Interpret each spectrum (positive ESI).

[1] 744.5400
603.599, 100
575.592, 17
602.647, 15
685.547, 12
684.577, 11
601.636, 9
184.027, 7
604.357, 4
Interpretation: Tentative composition C41H77NO8P+. What was isolated is the M+2 isotope of that ion. Eluted at 51.4 min.

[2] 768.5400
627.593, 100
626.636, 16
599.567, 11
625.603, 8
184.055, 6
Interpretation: Likely the lipid PE 38:5 (C43H76NO8P, [M+H]+). What was isolated is the M+2 isotope of that ion. Eluted at 50.6 min.

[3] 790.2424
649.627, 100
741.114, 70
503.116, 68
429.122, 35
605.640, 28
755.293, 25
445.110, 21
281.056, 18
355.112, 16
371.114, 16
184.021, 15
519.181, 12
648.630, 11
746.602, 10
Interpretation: Reads as siloxane background ion. A better scan would help confirm this. Eluted at 50.8 min.

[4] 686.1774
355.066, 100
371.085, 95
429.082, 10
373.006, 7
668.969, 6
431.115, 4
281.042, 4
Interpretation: Reads as siloxane background ion. Eluted at 46.4 min.

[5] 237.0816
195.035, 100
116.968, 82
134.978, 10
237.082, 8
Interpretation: Probably not a sample metabolite as such: calcium adduct ion, CaC8H21O3S+. Eluted at 46.3 min.

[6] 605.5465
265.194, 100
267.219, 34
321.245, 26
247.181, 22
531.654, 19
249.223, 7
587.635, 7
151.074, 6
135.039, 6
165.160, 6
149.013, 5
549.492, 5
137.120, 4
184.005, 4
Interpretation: The ion is C39H73O4+. A better scan would help confirm this. Eluted at 49.6 min.

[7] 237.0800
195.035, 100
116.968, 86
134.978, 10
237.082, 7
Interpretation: Probably not a sample metabolite as such: calcium adduct ion, CaC8H21O3S+. Eluted at 48.5 min.

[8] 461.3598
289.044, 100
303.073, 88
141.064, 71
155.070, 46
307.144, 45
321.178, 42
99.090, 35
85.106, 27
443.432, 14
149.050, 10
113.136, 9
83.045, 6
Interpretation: Tentative composition C29H49O4+. A better scan would help confirm this. Much of the strong signal is not assigned to this ion. Eluted at 50.7 min.

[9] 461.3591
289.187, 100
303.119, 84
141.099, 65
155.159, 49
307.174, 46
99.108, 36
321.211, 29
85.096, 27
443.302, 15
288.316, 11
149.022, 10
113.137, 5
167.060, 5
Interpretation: Tentative composition C29H49O4+. A better scan would help confirm this. Much of the strong signal is not assigned to this ion. Eluted at 48.5 min.

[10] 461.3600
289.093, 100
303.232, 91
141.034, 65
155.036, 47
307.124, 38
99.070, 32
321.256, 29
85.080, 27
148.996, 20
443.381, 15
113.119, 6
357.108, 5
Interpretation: Tentative composition C29H49O4+. This ion alone may not settle the call. Much of the strong signal is not assigned to this ion. Eluted at 46.3 min.

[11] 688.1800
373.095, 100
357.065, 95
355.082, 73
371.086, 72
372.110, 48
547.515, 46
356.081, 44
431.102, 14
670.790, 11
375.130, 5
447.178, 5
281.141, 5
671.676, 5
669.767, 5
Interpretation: Reads as siloxane background ion. A better scan would help confirm this. Eluted at 46.5 min.

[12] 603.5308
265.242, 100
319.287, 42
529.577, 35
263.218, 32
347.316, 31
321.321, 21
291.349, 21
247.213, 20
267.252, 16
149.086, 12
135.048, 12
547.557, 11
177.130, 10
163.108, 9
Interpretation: Tentative composition C39H71O4+. Eluted at 45.8 min.

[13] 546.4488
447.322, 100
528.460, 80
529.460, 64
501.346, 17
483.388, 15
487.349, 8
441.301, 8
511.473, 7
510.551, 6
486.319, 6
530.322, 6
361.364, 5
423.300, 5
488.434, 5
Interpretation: Tentative composition C34H60NO4+. A better scan would help confirm this. Much of the strong signal is not assigned to this ion. Eluted at 47.7 min.

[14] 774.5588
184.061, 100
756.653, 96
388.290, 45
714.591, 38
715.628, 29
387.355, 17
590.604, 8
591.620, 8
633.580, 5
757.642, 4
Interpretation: Tentative composition C42H81NO9P+. A better scan would help confirm this. Eluted at 50.3 min.

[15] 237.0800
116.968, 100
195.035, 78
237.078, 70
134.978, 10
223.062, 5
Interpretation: Probably not a sample metabolite as such: calcium adduct ion, CaC8H21O3S+. Eluted at 50.5 min.

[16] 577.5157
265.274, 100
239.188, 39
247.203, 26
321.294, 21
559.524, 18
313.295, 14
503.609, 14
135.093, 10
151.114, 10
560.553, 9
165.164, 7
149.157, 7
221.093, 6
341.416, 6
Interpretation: The ion is C37H69O4+. A better scan would help confirm this. Eluted at 46.4 min.

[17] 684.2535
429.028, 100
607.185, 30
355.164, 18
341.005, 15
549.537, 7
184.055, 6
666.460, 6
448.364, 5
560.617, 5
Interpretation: Reads as siloxane background ion. A better scan would help confirm this. Eluted at 49.4 min.

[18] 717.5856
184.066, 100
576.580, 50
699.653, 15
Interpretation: Tentative composition C40H82N2O6P+. A better scan would help confirm this. Eluted at 50.2 min.

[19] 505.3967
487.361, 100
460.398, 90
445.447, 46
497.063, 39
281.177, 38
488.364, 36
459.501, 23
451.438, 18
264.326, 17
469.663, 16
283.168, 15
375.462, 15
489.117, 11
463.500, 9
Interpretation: Tentative composition C30H53N2O4+. A better scan would help confirm this. Much of the strong signal is not assigned to this ion. Eluted at 47.9 min.

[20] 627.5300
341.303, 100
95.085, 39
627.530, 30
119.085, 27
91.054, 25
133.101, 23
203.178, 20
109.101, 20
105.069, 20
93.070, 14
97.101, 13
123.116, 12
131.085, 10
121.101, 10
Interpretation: Tentative composition C41H71O4+. Eluted at 46.6 min.
Peaks:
  627.530 precursor
  341.303 C21H41O3+
  203.178 C15H23+
  133.101 C10H13+
  131.085 C10H11+
  123.116 C9H15+
  121.101 C9H13+
  119.085 C9H11+
  109.101 C8H13+
  105.069 C8H9+
  97.101 C7H13+
  95.085 C7H11+
  93.070 C7H9+
  91.054 C7H7+

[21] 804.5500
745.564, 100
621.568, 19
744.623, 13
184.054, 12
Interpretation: Tentative composition C46H79NO8P+. A better scan would help confirm this. Eluted at 47.0 min.

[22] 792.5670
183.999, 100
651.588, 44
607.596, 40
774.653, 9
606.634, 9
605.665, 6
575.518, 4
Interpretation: Tentative composition C42H83NO10P+. A better scan would help confirm this. Eluted at 46.0 min.
Peaks:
  651.588 C41H79O5+
  575.518 C41H67O+
  183.999 C7H4O6+•

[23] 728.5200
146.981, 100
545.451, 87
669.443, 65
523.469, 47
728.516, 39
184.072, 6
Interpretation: C38H76NNaO8P+; most likely C38H76NO8P as [M+Na]+. No structure assigned. Eluted at 48.2 min.
Peaks:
  728.516 precursor
  669.443 C35H67NaO8P+ loss of C3H9N
  146.981 C2H5NaO4P+

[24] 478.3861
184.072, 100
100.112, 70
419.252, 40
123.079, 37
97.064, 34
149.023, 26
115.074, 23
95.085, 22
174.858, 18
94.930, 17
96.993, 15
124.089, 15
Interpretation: By mass alone: 100.112 C6H14N+, 95.085 C7H11+. Eluted at 45.8 min.

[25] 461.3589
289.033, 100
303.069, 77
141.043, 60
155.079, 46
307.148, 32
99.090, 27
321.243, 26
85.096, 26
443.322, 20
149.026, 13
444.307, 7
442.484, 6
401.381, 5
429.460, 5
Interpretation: Tentative composition C29H49O4+. A better scan would help confirm this. Much of the strong signal is not assigned to this ion. Eluted at 47.4 min.

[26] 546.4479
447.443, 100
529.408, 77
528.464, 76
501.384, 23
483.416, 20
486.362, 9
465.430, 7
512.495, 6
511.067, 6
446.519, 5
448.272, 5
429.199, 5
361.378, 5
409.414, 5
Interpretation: Tentative composition C34H60NO4+. Eluted at 46.6 min.

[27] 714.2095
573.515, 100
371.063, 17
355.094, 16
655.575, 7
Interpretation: Reads as siloxane background ion. A better scan would help confirm this. Eluted at 46.3 min.

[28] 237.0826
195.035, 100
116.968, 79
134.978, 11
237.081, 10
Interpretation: Probably not a sample metabolite as such: calcium adduct ion, CaC8H21O3S+. Eluted at 47.4 min.

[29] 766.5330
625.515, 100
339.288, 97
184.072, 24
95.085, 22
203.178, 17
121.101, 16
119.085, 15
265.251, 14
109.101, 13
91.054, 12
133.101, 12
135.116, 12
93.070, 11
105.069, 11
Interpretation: The ion is C43H77NO8P+. Eluted at 51.4 min.
Peaks:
  339.288 C21H39O3+
  265.251 C18H33O+
  203.178 C15H23+
  184.072 C5H15NO4P+
  135.116 C10H15+
  133.101 C10H13+
  121.101 C9H13+
  119.085 C9H11+
  109.101 C8H13+
  105.069 C8H9+
  95.085 C7H11+
  93.070 C7H9+
  91.054 C7H7+

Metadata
Organism: Mus musculus
Mass spectrometer: LTQ Orbitrap Velos
Preparation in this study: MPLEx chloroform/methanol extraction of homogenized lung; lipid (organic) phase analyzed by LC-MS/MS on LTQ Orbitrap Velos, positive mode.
Run details: method: lipidomics LC-MS/MS positive mode, LTQ Orbitrap Velos; material: lung; time: 4 days
Title: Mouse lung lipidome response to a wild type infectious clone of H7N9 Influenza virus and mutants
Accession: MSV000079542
